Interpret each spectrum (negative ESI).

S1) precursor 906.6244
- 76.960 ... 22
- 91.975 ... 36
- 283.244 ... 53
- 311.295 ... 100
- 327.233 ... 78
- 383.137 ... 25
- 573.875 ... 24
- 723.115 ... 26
A weak lead: PC 42:6, C50H88NO8P, [M+HCOO]-. Confidence 0.56. RT = 12.7 min CE 27.5.
Peak assignments: m/z 283.244 C21H31-; m/z 311.295 C20H39O2-

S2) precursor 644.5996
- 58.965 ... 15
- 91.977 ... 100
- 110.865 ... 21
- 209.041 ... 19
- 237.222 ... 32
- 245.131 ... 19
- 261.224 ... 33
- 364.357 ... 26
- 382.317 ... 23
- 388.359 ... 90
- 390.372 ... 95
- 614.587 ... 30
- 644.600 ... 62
Composition C42H78NO3-; not identified further. A better scan would help confirm this. RT = 15.3 min CE 27.5.

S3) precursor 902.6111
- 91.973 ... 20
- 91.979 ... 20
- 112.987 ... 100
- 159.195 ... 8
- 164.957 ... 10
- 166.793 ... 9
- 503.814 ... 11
Best ion formula, uncertain: C46H90NNaO12P-. Another ion of the same compound would help confirm this. Confidence 0.75. RT = 15.1 min CE 27.5.
Peak assignments: m/z 112.987 C2H2NaO4-; m/z 164.957 CH3NaO6P-

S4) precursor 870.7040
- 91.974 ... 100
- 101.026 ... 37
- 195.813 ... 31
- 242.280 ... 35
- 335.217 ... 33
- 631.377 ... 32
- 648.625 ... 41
Best ion formula, uncertain: C50H96NO10-. RT = 16.9 min CE 27.5.

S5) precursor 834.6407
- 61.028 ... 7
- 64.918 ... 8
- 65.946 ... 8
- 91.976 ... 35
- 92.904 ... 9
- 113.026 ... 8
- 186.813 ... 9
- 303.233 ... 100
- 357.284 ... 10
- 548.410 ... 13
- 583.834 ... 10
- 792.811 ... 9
Low-mass fragments fit 113.026 C5H5O3-, 61.028 C2H5O2-. No formula scored well. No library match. RT = 16.5 min CE 27.5.

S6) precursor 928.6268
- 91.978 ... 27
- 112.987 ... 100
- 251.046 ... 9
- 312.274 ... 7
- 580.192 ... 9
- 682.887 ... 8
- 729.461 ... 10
Best ion formula, uncertain: C48H92NNaO12P-. Another ion of the same compound would help confirm this. Confidence 0.68. RT = 15.0 min CE 27.5.
Peak assignments: m/z 251.046 C10H13NaO4P-

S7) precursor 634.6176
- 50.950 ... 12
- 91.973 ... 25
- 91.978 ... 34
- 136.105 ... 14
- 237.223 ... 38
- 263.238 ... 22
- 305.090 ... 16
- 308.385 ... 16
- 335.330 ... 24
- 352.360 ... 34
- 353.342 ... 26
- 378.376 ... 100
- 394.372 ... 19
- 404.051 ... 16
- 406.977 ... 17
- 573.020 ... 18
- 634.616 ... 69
Probably Cer 41:1;O2, C41H81NO3, as [M-H]-. A better scan would help confirm this. Confidence 0.80. RT = 17.1 min CE 27.5.
Peak assignments: m/z 237.223 C16H29O-; m/z 263.238 C18H31O-; m/z 352.360 C23H46NO-; m/z 353.342 C23H45O2-; m/z 378.376 C25H48NO-; m/z 394.372 C25H48NO2-; m/z 634.616 C41H80NO3- (precursor)

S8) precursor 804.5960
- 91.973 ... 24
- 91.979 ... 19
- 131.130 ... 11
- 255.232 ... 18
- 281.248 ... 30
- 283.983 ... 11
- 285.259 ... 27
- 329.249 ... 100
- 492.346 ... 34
Best ion formula, uncertain: C45H81F3NO7-. Another ion of the same compound would help confirm this. Confidence 0.73. RT = 15.4 min CE 27.5.
Peak assignments: m/z 255.232 C16H31O2-

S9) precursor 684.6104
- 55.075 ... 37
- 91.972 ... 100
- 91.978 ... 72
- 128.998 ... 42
Best ion formula, uncertain: C42H83ClNO3-. Another ion of the same compound would help confirm this. Some main peaks are unassigned, so the spectrum may be mixed. RT = 17.0 min CE 27.5.

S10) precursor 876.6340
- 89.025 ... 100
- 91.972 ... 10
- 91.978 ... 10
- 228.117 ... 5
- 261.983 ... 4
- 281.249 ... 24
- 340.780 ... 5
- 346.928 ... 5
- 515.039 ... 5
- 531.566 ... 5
Best ion formula, uncertain: C47H91NO11P-. Another ion of the same compound would help confirm this. Confidence 0.85. RT = 12.9 min CE 27.5.
Peak assignments: m/z 89.025 C3H5O3-; m/z 281.249 C18H33O2-

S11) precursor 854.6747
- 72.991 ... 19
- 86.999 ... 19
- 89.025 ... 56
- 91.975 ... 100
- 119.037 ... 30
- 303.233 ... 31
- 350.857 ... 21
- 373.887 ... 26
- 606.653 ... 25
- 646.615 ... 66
Best ion formula, uncertain: C49H92NO10-. Class: Sphingolipids. Confidence 0.78. RT = 15.5 min CE 27.5.
Peak assignments: m/z 89.025 C3H5O3-; m/z 119.037 C4H7O4-; m/z 303.233 C20H31O2-; m/z 646.615 C42H80NO3-

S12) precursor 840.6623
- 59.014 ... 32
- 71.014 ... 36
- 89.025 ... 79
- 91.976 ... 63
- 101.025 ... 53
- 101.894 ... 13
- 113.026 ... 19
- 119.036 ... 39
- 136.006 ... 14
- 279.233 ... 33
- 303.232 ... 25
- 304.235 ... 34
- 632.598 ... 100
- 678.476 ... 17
Best ion formula, uncertain: C48H90NO10-. Confidence 0.65. RT = 14.3 min CE 27.5.
Peak assignments: m/z 59.014 C2H3O2-; m/z 71.014 C3H3O2-; m/z 89.025 C3H5O3-; m/z 101.025 C4H5O3-; m/z 119.036 C4H7O4-; m/z 279.233 C18H31O2-; m/z 303.232 C20H31O2-; m/z 632.598 C41H78NO3-

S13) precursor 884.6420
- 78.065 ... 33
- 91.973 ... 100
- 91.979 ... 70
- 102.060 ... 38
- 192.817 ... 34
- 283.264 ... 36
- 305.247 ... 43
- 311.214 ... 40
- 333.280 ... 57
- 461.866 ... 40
Best ion formula, uncertain: C49H91NO10P-. Some main peaks are unassigned, so the spectrum may be mixed. RT = 14.5 min CE 27.5.

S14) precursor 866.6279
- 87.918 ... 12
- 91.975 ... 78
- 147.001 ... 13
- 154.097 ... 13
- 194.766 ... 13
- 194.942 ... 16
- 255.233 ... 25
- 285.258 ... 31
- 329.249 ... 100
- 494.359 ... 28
Probably PC O-40:5, C48H88NO7P, as [M+HCOO]-. Confidence 0.74. RT = 13.3 min CE 27.5.
Peak assignments: m/z 255.233 C16H31O2-; m/z 285.258 C21H33-; m/z 329.249 C22H33O2-; m/z 494.359 C25H53NO6P-

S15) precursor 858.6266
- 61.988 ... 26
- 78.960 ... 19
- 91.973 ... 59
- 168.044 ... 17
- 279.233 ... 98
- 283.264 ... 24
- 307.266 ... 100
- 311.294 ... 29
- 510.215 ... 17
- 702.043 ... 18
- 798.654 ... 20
Best ion formula, uncertain: C47H89NO10P-. A better scan would help confirm this. Confidence 0.70. RT = 14.3 min CE 27.5.
Peak assignments: m/z 78.960 O3P-; m/z 168.044 C4H11NO4P-; m/z 279.233 C18H31O2-; m/z 283.264 C18H35O2-; m/z 307.266 C20H35O2-; m/z 311.294 C20H39O2-

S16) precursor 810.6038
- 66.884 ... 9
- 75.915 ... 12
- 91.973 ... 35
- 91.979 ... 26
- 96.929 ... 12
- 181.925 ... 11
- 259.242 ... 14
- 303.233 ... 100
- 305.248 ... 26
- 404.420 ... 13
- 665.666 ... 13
Best ion formula, uncertain: C46H85NO8P-. Another ion of the same compound would help confirm this. Confidence 0.65. RT = 12.6 min CE 27.5.
Peak assignments: m/z 259.242 C19H31-; m/z 303.233 C20H31O2-; m/z 305.248 C20H33O2-

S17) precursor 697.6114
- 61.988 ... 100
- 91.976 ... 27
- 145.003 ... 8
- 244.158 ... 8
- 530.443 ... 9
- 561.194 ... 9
Formula candidates: C41H81N2O6- 0.17. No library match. RT = 17.3 min CE 27.5.

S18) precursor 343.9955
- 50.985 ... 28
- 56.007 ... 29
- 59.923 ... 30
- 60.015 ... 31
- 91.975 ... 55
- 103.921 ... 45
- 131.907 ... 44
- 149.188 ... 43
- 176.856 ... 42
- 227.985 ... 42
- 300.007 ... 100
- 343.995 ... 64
Likely inorganic or metal-containing ion. Confidence 0.65. RT = 13.9 min CE 27.5.

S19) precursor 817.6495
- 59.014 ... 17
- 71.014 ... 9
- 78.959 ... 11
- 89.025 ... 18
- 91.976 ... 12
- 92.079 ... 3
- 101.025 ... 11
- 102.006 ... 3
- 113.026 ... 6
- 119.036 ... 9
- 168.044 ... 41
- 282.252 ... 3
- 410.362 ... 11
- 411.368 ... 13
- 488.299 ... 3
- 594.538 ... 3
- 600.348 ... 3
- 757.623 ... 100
Probably SM 39:1;O2, C44H89N2O6P, as [M+HCOO]-. Confidence 0.88. RT = 14.1 min CE 27.5.
Peak assignments: m/z 59.014 C2H3O2-; m/z 71.014 C3H3O2-; m/z 78.959 O3P-; m/z 89.025 C3H5O3-; m/z 101.025 C4H5O3-; m/z 113.026 C5H5O3-; m/z 119.036 C4H7O4-; m/z 168.044 C4H11NO4P-; m/z 411.368 C29H47O-; m/z 757.623 C43H86N2O6P-

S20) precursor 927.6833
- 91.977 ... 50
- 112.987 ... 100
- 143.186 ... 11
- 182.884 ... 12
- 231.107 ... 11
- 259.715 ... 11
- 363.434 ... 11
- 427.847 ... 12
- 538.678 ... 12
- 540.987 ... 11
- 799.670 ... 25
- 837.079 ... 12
Best ion formula, uncertain: C49H97N2NaO10P-. Another ion of the same compound would help confirm this. Confidence 0.57. RT = 17.2 min CE 27.5.

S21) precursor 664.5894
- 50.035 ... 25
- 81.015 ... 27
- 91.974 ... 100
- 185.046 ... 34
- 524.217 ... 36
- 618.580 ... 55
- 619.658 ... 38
Best ion formula, uncertain: C41H78NO5-. RT = 15.0 min CE 27.5.

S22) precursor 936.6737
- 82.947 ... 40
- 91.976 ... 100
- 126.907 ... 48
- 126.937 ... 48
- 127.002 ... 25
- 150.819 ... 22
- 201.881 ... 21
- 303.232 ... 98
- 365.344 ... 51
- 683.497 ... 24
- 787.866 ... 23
Best ion formula, uncertain: C51H95NNaO12-. Another ion of the same compound would help confirm this. Confidence 0.61. RT = 15.3 min CE 27.5.
Peak assignments: m/z 127.002 C3H4NaO4-; m/z 683.497 C35H71O12-

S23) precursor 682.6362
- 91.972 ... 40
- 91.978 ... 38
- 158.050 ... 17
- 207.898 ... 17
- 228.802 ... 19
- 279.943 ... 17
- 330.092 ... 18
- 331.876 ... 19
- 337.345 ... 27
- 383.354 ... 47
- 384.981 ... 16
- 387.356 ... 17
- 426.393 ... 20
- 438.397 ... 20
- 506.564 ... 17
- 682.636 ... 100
A weak lead: Cer 42:0;O4, C42H85NO5, [M-H]-. RT = 16.9 min CE 27.5.

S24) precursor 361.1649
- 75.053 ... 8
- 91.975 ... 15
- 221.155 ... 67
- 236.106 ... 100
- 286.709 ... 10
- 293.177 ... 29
Formula candidates: C20H25O6- 0.79. The first would be C20H26O6 as [M-H]-. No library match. RT = 16.4 min CE 27.5.

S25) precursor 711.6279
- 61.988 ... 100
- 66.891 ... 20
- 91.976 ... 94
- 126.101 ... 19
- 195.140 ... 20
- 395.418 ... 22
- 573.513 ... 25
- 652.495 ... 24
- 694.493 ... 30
Formula candidates: C42H83N2O6- 0.10. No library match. RT = 17.0 min CE 27.5.

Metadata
MS platform: Thermo Q Exactive Orbitrap
Study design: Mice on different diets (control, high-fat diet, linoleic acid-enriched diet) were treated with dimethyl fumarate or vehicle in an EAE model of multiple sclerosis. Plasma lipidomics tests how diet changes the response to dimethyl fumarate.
Run type: pooled QC
Sample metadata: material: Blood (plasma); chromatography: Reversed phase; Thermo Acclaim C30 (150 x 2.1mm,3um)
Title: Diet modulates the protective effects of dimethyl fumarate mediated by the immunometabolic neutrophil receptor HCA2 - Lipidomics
